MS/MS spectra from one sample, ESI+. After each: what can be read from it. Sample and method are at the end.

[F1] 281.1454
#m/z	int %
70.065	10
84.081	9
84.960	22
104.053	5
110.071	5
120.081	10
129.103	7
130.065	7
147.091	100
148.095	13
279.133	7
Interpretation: Small ions: 84.081 C5H10N+, 70.065 C4H8N+. Retention time: 91 s.

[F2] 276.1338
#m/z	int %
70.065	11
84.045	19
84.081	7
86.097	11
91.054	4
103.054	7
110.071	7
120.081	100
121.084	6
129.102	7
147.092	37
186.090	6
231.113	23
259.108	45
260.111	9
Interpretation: [M+H]+ of C14H17N3O3; probably Cyclo(S-Phe-S-Gln), NC(=O)CCC1NC(=O)C(Cc2ccccc2)NC1=O or a near isomer. Likely class: Carboxylic acids and derivatives. Retention time: 91 s.
Chance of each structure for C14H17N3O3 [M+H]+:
Cyclo(S-Phe-S-Gln), NC(=O)CCC1NC(=O)C(Cc2ccccc2)NC1=O, p=0.70
other, p=0.30
Peaks:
70.065 C4H8N+
84.045 C4H6NO+
84.081 C5H10N+
86.097 C5H12N+
91.054 C7H7+
103.054 C8H7+
110.071 C5H8N3+
129.102 C6H13N2O+
147.092 C9H11N2+
186.090 C12H12NO+ (C2H6N2O2 lost)
231.113 C13H15N2O2+ (CH3NO lost)
259.108 C14H15N2O3+ (NH3 lost)

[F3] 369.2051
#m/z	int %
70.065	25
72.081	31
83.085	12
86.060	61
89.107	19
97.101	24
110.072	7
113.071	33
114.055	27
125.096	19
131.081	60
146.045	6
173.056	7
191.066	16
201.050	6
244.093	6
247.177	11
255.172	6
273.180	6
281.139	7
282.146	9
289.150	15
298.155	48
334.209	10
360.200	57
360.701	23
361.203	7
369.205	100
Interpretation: Small ions: 114.055 C5H8NO2+, 113.071 C5H9N2O+, 97.101 C7H13+, 89.107 C4H13N2+, 86.060 C4H8NO+, 83.085 C6H11+, 72.081 C4H10N+, 70.065 C4H8N+. Possible markers: 70.065 (proline immonium). Retention time: 93 s.

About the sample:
Sample origin: Burkholderia
Acquired on: impact
Time: 24 h
Extract: solid-phase extraction
Medium: LB
Data set: Burkholderia trimethoprim LB
